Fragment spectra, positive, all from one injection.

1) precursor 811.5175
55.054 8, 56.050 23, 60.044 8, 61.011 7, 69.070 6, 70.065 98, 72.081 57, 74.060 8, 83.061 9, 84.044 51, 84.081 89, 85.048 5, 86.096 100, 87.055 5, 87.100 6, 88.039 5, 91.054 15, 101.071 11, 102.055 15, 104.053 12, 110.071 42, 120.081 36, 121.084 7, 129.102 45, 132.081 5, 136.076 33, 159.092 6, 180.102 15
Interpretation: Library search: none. No confident formula. By mass alone: 159.092 C10H11N2+, 136.076 C8H10NO+, 132.081 C9H10N+, 129.102 C6H13N2O+, 120.081 C8H10N+, 110.071 C5H8N3+, 102.055 C4H8NO2+, 101.071 C4H9N2O+, 91.054 C7H7+, 87.055 C3H7N2O+, 86.096 C5H12N+, 84.081 C5H10N+, 84.044 C4H6NO+, 83.061 C4H7N2+, 74.060 C3H8NO+, 72.081 C4H10N+, 70.065 C4H8N+, 69.070 C5H9+, 60.044 C2H6NO+, 56.050 C3H6N+, 55.054 C4H7+. Observed at 5.2 min.

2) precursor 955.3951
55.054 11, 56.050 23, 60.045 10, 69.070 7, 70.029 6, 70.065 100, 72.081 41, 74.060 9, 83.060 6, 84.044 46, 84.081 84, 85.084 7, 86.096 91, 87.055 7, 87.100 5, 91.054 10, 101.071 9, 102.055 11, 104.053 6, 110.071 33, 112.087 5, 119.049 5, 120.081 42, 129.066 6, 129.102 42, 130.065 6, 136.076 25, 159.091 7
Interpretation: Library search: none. No confident formula. By mass alone: 159.091 C10H11N2+, 136.076 C8H10NO+, 130.065 C9H8N+, 129.102 C6H13N2O+, 129.066 C5H9N2O2+, 120.081 C8H10N+, 110.071 C5H8N3+, 102.055 C4H8NO2+, 101.071 C4H9N2O+, 91.054 C7H7+, 87.055 C3H7N2O+, 86.096 C5H12N+, 84.081 C5H10N+, 84.044 C4H6NO+, 83.060 C4H7N2+, 74.060 C3H8NO+, 72.081 C4H10N+, 70.065 C4H8N+, 70.029 C3H4NO+, 69.070 C5H9+, 60.045 C2H6NO+, 56.050 C3H6N+, 55.054 C4H7+. Observed at 5.2 min.

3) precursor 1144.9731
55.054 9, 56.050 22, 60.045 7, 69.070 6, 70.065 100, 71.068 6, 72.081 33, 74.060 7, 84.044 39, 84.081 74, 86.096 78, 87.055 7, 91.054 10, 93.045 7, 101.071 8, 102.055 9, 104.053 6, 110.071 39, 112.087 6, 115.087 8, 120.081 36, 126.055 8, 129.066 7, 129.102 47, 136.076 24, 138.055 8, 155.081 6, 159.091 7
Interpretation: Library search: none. No confident formula. By mass alone: 159.091 C10H11N2+, 155.081 C7H11N2O2+, 138.055 C7H8NO2+, 136.076 C8H10NO+, 129.102 C6H13N2O+, 129.066 C5H9N2O2+, 126.055 C6H8NO2+, 120.081 C8H10N+, 115.087 C5H11N2O+, 112.087 C5H10N3+, 110.071 C5H8N3+, 102.055 C4H8NO2+, 101.071 C4H9N2O+, 93.045 C5H5N2+, 91.054 C7H7+, 87.055 C3H7N2O+, 86.096 C5H12N+, 84.081 C5H10N+, 84.044 C4H6NO+, 74.060 C3H8NO+, 72.081 C4H10N+, 70.065 C4H8N+, 69.070 C5H9+, 60.045 C2H6NO+, 56.050 C3H6N+, 55.054 C4H7+. Observed at 5.2 min.

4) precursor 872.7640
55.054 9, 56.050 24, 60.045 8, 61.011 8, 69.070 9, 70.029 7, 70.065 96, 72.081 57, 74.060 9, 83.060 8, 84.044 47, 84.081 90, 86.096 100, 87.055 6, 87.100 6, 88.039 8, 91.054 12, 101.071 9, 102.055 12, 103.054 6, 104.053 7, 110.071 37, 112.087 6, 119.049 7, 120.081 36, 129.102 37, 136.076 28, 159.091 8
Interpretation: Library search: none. No confident formula. By mass alone: 159.091 C10H11N2+, 136.076 C8H10NO+, 129.102 C6H13N2O+, 120.081 C8H10N+, 112.087 C5H10N3+, 110.071 C5H8N3+, 103.054 C8H7+, 102.055 C4H8NO2+, 101.071 C4H9N2O+, 91.054 C7H7+, 88.039 C3H6NO2+, 87.055 C3H7N2O+, 86.096 C5H12N+, 84.081 C5H10N+, 84.044 C4H6NO+, 83.060 C4H7N2+, 74.060 C3H8NO+, 72.081 C4H10N+, 70.065 C4H8N+, 70.029 C3H4NO+, 69.070 C5H9+, 60.045 C2H6NO+, 56.050 C3H6N+, 55.054 C4H7+. Observed at 5.3 min.

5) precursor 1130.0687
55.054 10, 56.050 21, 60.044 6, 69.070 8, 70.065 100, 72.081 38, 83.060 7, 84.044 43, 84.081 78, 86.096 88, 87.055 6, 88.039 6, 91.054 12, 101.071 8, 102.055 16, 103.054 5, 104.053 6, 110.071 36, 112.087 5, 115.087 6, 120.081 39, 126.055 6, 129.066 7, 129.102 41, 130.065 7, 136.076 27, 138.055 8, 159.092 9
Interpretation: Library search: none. No confident formula. By mass alone: 159.092 C10H11N2+, 138.055 C7H8NO2+, 136.076 C8H10NO+, 130.065 C9H8N+, 129.102 C6H13N2O+, 129.066 C5H9N2O2+, 126.055 C6H8NO2+, 120.081 C8H10N+, 115.087 C5H11N2O+, 112.087 C5H10N3+, 110.071 C5H8N3+, 103.054 C8H7+, 102.055 C4H8NO2+, 101.071 C4H9N2O+, 91.054 C7H7+, 88.039 C3H6NO2+, 87.055 C3H7N2O+, 86.096 C5H12N+, 84.081 C5H10N+, 84.044 C4H6NO+, 83.060 C4H7N2+, 72.081 C4H10N+, 70.065 C4H8N+, 69.070 C5H9+, 60.044 C2H6NO+, 56.050 C3H6N+, 55.054 C4H7+. Observed at 5.4 min.

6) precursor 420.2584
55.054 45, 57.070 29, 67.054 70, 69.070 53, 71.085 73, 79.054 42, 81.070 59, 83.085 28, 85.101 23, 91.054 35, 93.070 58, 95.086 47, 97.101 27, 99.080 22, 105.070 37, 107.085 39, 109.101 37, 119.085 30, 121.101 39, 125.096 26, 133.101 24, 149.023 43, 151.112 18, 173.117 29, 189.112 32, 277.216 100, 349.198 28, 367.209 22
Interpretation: Likely formula C20H34O8 ([M+NH4]+, ion C20H38NO8+). (p = 0.87). Observed at 5.4 min.
Candidates for C20H34O8 [M+NH4]+, with the chance of each: 5S-HETE di-endoperoxide, CCCCCC(O)CCC1OOC(C=CC(O)CCCC(=O)O)C2CC1OO2 0.15 | not listed 0.85
Peaks: 55.054 C4H7+ | 57.070 C4H9+ | 67.054 C5H7+ | 69.070 C5H9+ | 71.085 C5H11+ | 79.054 C6H7+ | 81.070 C6H9+ | 83.085 C6H11+ | 85.101 C6H13+ | 91.054 C7H7+ | 93.070 C7H9+ | 95.086 C7H11+ | 97.101 C7H13+ | 99.080 C6H11O+ | 105.070 C8H9+ | 107.085 C8H11+ | 109.101 C8H13+ | 119.085 C9H11+ | 121.101 C9H13+ | 125.096 C8H13O+ | 133.101 C10H13+ | 149.023 C8H5O3+ | 151.112 C10H15O+ | 173.117 C9H17O3+ | 189.112 C9H17O4+ | 277.216 C18H29O2+

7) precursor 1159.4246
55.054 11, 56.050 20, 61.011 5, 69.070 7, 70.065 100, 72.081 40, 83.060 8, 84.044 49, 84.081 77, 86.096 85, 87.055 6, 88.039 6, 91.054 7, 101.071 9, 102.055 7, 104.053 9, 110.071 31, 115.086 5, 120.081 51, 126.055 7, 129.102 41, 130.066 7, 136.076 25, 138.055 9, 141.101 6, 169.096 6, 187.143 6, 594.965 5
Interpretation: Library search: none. No confident formula. By mass alone: 138.055 C7H8NO2+, 136.076 C8H10NO+, 130.066 C9H8N+, 129.102 C6H13N2O+, 126.055 C6H8NO2+, 120.081 C8H10N+, 115.086 C5H11N2O+, 110.071 C5H8N3+, 102.055 C4H8NO2+, 101.071 C4H9N2O+, 91.054 C7H7+, 88.039 C3H6NO2+, 87.055 C3H7N2O+, 86.096 C5H12N+, 84.081 C5H10N+, 84.044 C4H6NO+, 83.060 C4H7N2+, 72.081 C4H10N+, 70.065 C4H8N+, 69.070 C5H9+, 56.050 C3H6N+, 55.054 C4H7+. Observed at 5.4 min.

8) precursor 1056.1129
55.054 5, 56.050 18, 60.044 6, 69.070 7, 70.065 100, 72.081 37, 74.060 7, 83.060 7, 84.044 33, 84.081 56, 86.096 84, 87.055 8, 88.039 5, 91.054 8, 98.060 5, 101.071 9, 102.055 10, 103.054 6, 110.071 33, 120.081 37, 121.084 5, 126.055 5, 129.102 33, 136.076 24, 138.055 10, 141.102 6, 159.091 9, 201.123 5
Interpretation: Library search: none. No confident formula. By mass alone: 159.091 C10H11N2+, 141.102 C7H13N2O+, 138.055 C7H8NO2+, 136.076 C8H10NO+, 129.102 C6H13N2O+, 126.055 C6H8NO2+, 120.081 C8H10N+, 110.071 C5H8N3+, 103.054 C8H7+, 102.055 C4H8NO2+, 101.071 C4H9N2O+, 91.054 C7H7+, 88.039 C3H6NO2+, 87.055 C3H7N2O+, 86.096 C5H12N+, 84.081 C5H10N+, 84.044 C4H6NO+, 83.060 C4H7N2+, 74.060 C3H8NO+, 72.081 C4H10N+, 70.065 C4H8N+, 69.070 C5H9+, 60.044 C2H6NO+, 56.050 C3H6N+, 55.054 C4H7+. Observed at 5.5 min.

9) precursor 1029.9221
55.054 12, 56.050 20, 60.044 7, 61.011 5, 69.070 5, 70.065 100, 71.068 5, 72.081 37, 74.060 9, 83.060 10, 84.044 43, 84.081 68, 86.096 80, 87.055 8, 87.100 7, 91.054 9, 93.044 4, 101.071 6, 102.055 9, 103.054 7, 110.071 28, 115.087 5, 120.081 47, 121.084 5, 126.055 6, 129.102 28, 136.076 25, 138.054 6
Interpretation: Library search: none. No confident formula. By mass alone: 136.076 C8H10NO+, 129.102 C6H13N2O+, 126.055 C6H8NO2+, 120.081 C8H10N+, 115.087 C5H11N2O+, 110.071 C5H8N3+, 103.054 C8H7+, 102.055 C4H8NO2+, 101.071 C4H9N2O+, 91.054 C7H7+, 87.055 C3H7N2O+, 86.096 C5H12N+, 84.081 C5H10N+, 84.044 C4H6NO+, 83.060 C4H7N2+, 74.060 C3H8NO+, 72.081 C4H10N+, 70.065 C4H8N+, 60.044 C2H6NO+, 56.050 C3H6N+, 55.054 C4H7+. Observed at 5.5 min.

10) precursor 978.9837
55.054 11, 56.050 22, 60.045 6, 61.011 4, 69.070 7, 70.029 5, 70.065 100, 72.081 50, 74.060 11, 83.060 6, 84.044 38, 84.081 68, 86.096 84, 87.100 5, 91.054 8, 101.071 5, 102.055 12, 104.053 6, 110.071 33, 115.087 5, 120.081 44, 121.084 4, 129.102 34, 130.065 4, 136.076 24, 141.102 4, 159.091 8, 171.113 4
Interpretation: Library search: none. No confident formula. By mass alone: 159.091 C10H11N2+, 136.076 C8H10NO+, 129.102 C6H13N2O+, 120.081 C8H10N+, 110.071 C5H8N3+, 102.055 C4H8NO2+, 101.071 C4H9N2O+, 91.054 C7H7+, 86.096 C5H12N+, 84.081 C5H10N+, 84.044 C4H6NO+, 83.060 C4H7N2+, 74.060 C3H8NO+, 72.081 C4H10N+, 70.065 C4H8N+, 69.070 C5H9+, 60.045 C2H6NO+, 56.050 C3H6N+, 55.054 C4H7+. Observed at 5.6 min.

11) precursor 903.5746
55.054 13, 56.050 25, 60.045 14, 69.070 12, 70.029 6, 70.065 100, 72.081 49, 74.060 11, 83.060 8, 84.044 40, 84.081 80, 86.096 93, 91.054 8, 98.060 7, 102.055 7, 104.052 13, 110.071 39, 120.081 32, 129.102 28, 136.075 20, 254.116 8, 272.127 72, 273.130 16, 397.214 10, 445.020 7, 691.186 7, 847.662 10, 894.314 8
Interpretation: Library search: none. No confident formula. By mass alone: 136.075 C8H10NO+, 120.081 C8H10N+, 110.071 C5H8N3+, 102.055 C4H8NO2+, 91.054 C7H7+, 86.096 C5H12N+, 84.081 C5H10N+, 84.044 C4H6NO+, 83.060 C4H7N2+, 74.060 C3H8NO+, 72.081 C4H10N+, 70.065 C4H8N+, 70.029 C3H4NO+, 69.070 C5H9+, 60.045 C2H6NO+, 56.050 C3H6N+, 55.054 C4H7+. Observed at 5.6 min.

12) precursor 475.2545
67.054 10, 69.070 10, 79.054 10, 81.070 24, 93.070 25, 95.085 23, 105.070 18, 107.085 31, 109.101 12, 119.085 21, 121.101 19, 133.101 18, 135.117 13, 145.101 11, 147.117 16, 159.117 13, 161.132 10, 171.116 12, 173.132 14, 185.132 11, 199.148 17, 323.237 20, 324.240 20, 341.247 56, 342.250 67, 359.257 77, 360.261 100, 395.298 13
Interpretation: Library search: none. No confident formula. Neutral losses: SO3 to 395.298. By mass alone: 173.132 C13H17+, 171.116 C13H15+, 161.132 C12H17+, 159.117 C12H15+, 147.117 C11H15+, 145.101 C11H13+, 135.117 C10H15+, 133.101 C10H13+, 121.101 C9H13+, 119.085 C9H11+, 109.101 C8H13+, 107.085 C8H11+, 105.070 C8H9+, 95.085 C7H11+, 93.070 C7H9+, 81.070 C6H9+, 79.054 C6H7+, 69.070 C5H9+, 67.054 C5H7+. Observed at 6.1 min.

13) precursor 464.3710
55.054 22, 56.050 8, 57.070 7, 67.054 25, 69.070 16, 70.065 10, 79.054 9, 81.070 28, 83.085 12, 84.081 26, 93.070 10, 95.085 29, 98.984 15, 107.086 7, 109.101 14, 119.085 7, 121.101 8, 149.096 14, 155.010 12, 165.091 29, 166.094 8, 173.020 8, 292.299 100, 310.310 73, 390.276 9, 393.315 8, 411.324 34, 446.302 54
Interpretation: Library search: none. No confident formula. By mass alone: 149.096 C10H13O+, 121.101 C9H13+, 119.085 C9H11+, 109.101 C8H13+, 107.086 C8H11+, 95.085 C7H11+, 93.070 C7H9+, 84.081 C5H10N+, 83.085 C6H11+, 81.070 C6H9+, 79.054 C6H7+, 70.065 C4H8N+, 69.070 C5H9+, 67.054 C5H7+, 57.070 C4H9+, 56.050 C3H6N+, 55.054 C4H7+. Observed at 8.0 min.

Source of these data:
Source: Mus musculus
Acquired on: Q Exactive
Project: Undernourished Mouse Metabolomics Protein Restriction
Tags: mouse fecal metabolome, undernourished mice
